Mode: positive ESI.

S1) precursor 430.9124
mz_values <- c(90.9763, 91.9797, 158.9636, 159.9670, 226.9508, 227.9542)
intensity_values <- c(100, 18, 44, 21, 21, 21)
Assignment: Likely salt cluster ion: C6H6O12Na7+. (p = 0.84). tR 55 s.

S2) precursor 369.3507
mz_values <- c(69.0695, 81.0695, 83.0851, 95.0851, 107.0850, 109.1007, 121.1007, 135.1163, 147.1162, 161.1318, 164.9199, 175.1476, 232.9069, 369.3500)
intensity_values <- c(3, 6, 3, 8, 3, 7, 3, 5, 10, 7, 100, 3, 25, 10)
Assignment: The ion is C27H45+. Some main peaks are unassigned, so the spectrum may be mixed. tR 55 s.

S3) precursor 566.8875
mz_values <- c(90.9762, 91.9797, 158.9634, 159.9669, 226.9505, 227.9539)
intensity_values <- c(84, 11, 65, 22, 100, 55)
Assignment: Likely inorganic or metal-containing ion. (p = 0.80). tR 55 s.

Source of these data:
Source: Homo sapiens
Instrument: Orbitrap Fusion Lumos
Material: plasma (NIST RM 8231 suite)
Group: suite 2 material C
Extract: cold ethanol protein precipitation
Method: C18 HSS T3, positive mode
Study: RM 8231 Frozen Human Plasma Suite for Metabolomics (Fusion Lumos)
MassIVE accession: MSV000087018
